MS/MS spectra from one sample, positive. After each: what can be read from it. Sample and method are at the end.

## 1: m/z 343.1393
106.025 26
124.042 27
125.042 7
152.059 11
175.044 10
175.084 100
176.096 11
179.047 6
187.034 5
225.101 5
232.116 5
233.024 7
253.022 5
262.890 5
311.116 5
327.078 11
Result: Tentatively 2,5-bis(pyridine-3-carbonylamino)pentanoic acid, O=C(NCCCC(NC(=O)c1cccnc1)C(=O)O)c1cccnc1 (C17H18N4O4, [M+H]+). This scan alone may not settle the call. RT 2.7 min.
Annotated peaks: 225.101 C14H13N2O+ | 311.116 C16H15N4O3+ (loss of CH4O)
Candidates for C17H18N4O4 [M+H]+, with the chance of each: 2,5-bis(pyridine-3-carbonylamino)pentanoic acid, O=C(NCCCC(NC(=O)c1cccnc1)C(=O)O)c1cccnc1, p=0.64 | not listed, p=0.36

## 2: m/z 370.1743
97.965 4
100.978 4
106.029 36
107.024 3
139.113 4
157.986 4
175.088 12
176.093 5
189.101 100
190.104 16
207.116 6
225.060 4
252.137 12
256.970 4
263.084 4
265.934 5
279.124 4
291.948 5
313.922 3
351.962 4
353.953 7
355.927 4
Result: Ion C20H24N3O4+, likely [M+H]+ of C20H23N3O4; structure open. RT 3.2 min.
Annotated peaks: 106.029 C6H4NO+ | 175.088 C10H11N2O+ | 189.101 C11H13N2O+ | 207.116 C16H15+ | 252.137 C17H18NO+

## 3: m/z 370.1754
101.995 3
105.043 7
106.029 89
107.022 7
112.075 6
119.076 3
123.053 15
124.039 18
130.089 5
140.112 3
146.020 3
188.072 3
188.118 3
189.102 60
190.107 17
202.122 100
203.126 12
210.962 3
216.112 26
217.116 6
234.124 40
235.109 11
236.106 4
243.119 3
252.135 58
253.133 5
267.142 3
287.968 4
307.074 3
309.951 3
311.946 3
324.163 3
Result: Ion C20H24N3O4+, likely [M+H]+ of C20H23N3O4; structure open. RT 3.2 min.
Annotated peaks: 105.043 C6H5N2+ | 106.029 C6H4NO+ | 112.075 C6H10NO+ | 124.039 C6H6NO2+ | 189.102 C11H13N2O+ | 202.122 C13H16NO+ | 216.112 C12H14N3O+ | 234.124 C12H16N3O2+ | 253.133 C16H17N2O+

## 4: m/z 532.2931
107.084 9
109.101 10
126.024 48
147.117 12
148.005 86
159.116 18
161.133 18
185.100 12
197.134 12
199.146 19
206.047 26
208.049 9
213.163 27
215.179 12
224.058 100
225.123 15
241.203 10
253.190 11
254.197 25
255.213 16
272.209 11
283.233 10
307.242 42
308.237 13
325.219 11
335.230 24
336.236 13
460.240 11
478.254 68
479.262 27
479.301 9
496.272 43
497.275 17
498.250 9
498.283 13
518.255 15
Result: Ion C26H46NO8S+, likely [M+H]+ of C26H45NO8S; structure open. RT 4.1 min.
Annotated peaks: 109.101 C8H13+ | 147.117 C11H15+ | 148.005 C4H6NO3S+ | 159.116 C12H15+ | 161.133 C12H17+ | 185.100 C10H17OS+ | 197.134 C12H21S+ | 199.146 C15H19+ | 206.047 C7H12NO4S+ | 213.163 C16H21+ | 215.179 C16H23+ | 224.058 C7H14NO5S+ | 255.213 C16H31S+ | 308.237 C19H34NS+ | 460.240 C22H38NO7S+ (loss of C4H8O) | 496.272 C26H42NO6S+ (loss of 2 H2O) | 498.250 C25H40NO7S+ (loss of CH6O)
Candidates for C26H45NO8S [M+H]+, with the chance of each: CC(CC(O)C(=O)NCCS(=O)(=O)O)C1CC(O)C2C3C(O)CC4CC(O)CCC4(C)C3CCC12C, p=0.10 | CC(CC(O)C(=O)NCCS(=O)(=O)O)C1C(O)CC2C3C(O)CC4CC(O)CCC4(C)C3CCC21C (in silico), p=0.07 | not listed, p=0.83

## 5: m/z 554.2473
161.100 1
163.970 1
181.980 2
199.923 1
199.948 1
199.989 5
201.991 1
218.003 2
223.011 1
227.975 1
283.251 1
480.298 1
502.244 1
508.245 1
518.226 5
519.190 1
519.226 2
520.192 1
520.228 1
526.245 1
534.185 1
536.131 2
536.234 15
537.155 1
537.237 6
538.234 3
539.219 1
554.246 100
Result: Best ion formula, uncertain: C29H36N3O8+. This scan alone may not settle the call. RT 4.4 min.
Annotated peaks: 218.003 C5H4N3O7+ | 508.245 C28H34N3O6+ (loss of CH2O2) | 518.226 C29H32N3O6+ (loss of 2 H2O) | 536.234 C29H34N3O7+ (loss of H2O) | 554.246 precursor

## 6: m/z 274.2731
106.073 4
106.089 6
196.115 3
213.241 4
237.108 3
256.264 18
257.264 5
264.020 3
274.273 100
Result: Best ion formula, uncertain: C16H36NO2+. RT 4.8 min.

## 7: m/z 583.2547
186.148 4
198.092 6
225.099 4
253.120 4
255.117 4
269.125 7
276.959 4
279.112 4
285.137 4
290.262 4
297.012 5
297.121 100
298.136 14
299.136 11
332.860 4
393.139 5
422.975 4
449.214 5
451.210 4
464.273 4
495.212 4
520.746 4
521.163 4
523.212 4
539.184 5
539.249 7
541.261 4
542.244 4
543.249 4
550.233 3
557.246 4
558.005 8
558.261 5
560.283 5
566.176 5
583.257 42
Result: Best ion formula, uncertain: C33H35N4O6+. RT 4.8 min.
Annotated peaks: 198.092 C13H12NO+ | 269.125 C11H17N4O4+ | 279.112 C17H15N2O2+ | 298.136 C20H16N3+ | 464.273 C31H34N3O+ | 583.257 precursor

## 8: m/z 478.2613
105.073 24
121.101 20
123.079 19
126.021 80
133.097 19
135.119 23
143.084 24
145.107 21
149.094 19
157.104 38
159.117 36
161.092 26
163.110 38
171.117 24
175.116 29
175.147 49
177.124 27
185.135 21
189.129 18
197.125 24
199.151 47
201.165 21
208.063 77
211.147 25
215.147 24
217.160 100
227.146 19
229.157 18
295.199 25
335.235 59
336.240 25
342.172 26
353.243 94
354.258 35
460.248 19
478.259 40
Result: Ion C26H40NO5S+, likely [M+H]+ of C26H39NO5S; structure open. RT 4.9 min.
Annotated peaks: 105.073 C5H13S+ | 121.101 C9H13+ | 123.079 C8H11O+ | 126.021 C2H8NO3S+ | 143.084 C11H11+ | 157.104 C9H17S+ | 159.117 C12H15+ | 163.110 C11H15O+ | 171.117 C13H15+ | 175.116 C9H19OS+ | 175.147 C13H19+ | 185.135 C11H21S+ | 199.151 C12H23S+ | 201.165 C15H21+ | 208.063 C7H14NO4S+ | 211.147 C16H19+ | 215.147 C12H23OS+ | 227.146 C13H23OS+ | 229.157 C16H21O+ | 335.235 C24H31O+ | 460.248 C26H38NO4S+ (loss of H2O) | 478.259 precursor
Candidates, with the chance of each: CC(CCC(=O)NCCS(=O)(=O)O)C1CCC2C3C=CC4=CC(=O)CCC4(C)C3CCC12C as [M+H]+ (in silico), p=0.17 | CC(CCC(=O)NCCS(=O)(=O)O)C1CCC2C3C(O)CC4=CC(=O)CCC4(C)C3CCC12C as [M+H-H2O]+, p=0.06 | not listed, p=0.77

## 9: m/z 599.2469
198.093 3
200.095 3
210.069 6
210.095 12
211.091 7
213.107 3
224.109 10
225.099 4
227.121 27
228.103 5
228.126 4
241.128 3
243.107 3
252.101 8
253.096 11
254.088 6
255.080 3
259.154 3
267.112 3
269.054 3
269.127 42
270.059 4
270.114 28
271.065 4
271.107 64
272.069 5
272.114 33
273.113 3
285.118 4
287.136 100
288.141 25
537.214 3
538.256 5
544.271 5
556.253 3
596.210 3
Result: Ion C33H35N4O7+, likely [M+H]+ of C33H34N4O7; structure open. RT 4.9 min.
Annotated peaks: 211.091 C6H15N2O6+ | 224.109 C15H14NO+ | 227.121 C7H19N2O6+ | 228.103 C14H14NO2+ | 252.101 C16H14NO2+ | 253.096 C15H13N2O2+ | 269.127 C16H17N2O2+ | 271.065 C9H11N4O6+ | 271.107 C15H15N2O3+ | 272.069 C18H10NO2+ | 272.114 C12H18NO6+
Candidates for C33H34N4O7 [M+H]+, with the chance of each: C=CC1=C(C)C(=Cc2[nH]c(C(=O)c3[nH]c(C=C4NC(=O)C(C)=C4C=C)c(C)c3CCC(=O)O)c(CCC(=O)O)c2C)NC1=O, p=0.33 | not listed, p=0.67

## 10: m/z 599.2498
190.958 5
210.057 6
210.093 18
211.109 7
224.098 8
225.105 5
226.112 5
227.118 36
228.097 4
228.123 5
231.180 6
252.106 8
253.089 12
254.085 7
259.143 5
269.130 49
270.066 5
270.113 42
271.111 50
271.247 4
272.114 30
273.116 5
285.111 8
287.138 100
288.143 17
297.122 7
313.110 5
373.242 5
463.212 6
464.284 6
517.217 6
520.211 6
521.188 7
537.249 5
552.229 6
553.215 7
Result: Best ion formula, uncertain: C33H35N4O7+. This scan alone may not settle the call. RT 4.9 min.
Annotated peaks: 210.093 C14H12NO+ | 211.109 C10H15N2O3+ | 227.118 C14H15N2O+ | 228.097 C9H14N3O4+ | 231.180 C10H23N4O2+ | 252.106 C9H18NO7+ | 259.143 C15H19N2O2+ | 270.113 C16H16NO3+ | 271.111 C20H15O+ | 272.114 C12H18NO6+ | 287.138 C16H19N2O3+ | 313.110 C19H13N4O+ | 517.217 C31H33O7+ (loss of C2H2N4) | 537.249 C32H33N4O4+ (loss of CH2O3)
Candidates for C33H34N4O7 [M+H]+, with the chance of each: C=CC1=C(C)C(=Cc2[nH]c(C(=O)c3[nH]c(C=C4NC(=O)C(C)=C4C=C)c(C)c3CCC(=O)O)c(CCC(=O)O)c2C)NC1=O, p=0.21 | not listed, p=0.79

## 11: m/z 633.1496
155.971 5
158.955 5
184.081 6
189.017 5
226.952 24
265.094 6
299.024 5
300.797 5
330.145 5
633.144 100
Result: Likely siloxane background ion. This scan alone may not settle the call. RT 8.2 min.

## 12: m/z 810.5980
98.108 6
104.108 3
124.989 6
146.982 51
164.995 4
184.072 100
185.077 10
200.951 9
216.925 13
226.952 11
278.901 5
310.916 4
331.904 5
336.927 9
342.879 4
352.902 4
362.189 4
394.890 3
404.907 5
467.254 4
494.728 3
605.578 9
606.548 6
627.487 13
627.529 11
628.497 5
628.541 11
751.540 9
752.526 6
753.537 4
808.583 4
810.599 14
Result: Probably PC 38:4, C46H84NO8P, as [M+H]+. RT 8.3 min.
Annotated peaks: 184.072 C5H15NO4P+ | 467.254 C25H40O6P+ | 606.548 C38H72NO4+ | 752.526 C42H75NO8P+ (loss of C4H10) | 753.537 C43H78O8P+ (loss of C3H7N) | 810.599 precursor

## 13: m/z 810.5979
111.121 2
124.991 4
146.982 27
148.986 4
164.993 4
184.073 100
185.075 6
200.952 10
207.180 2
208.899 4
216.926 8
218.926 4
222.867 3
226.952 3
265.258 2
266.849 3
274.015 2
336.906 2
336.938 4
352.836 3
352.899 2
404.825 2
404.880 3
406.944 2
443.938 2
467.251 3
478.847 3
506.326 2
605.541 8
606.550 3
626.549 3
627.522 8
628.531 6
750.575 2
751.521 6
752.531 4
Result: Probably PC 38:4, C46H84NO8P, as [M+H]+. RT 8.4 min.
Annotated peaks: 164.993 C4H6O5P+ | 184.073 C5H15NO4P+ | 628.531 C40H70NO4+ | 751.521 C43H76O8P+ (loss of C3H9N)

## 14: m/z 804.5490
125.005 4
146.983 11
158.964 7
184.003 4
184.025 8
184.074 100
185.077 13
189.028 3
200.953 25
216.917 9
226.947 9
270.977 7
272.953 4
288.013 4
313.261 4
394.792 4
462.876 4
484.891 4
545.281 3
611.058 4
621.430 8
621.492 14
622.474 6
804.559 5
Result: Probably PC 38:7, C46H78NO8P, as [M+H]+. RT 8.4 min.
Annotated peaks: 146.983 C4H4O4P+ | 184.025 C7H6NO5+ | 621.492 C41H65O4+ | 804.559 precursor

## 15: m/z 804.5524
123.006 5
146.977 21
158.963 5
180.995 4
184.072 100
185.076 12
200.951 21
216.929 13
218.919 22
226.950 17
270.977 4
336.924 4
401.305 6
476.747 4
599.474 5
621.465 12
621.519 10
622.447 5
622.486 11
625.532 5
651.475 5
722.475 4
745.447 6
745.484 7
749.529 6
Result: Ion C46H79NO8P+, likely [M+H]+ of C46H78NO8P; structure open. Class: Glycerophospholipids. RT 8.5 min.
Annotated peaks: 184.072 C5H15NO4P+ | 401.305 C26H41O3+ | 722.475 C40H69NO8P+ (loss of C6H10) | 745.484 C43H70O8P+ (loss of C3H9N)

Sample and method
Source given for the study: animalia
Acquired on: maXis
Preparation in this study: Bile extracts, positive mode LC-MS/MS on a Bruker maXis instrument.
Material: bile
Method: positive mode LC-MS/MS, maXis
Dataset: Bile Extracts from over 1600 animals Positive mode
Keywords: Bile Acids, Animals, Bile Salts
MassIVE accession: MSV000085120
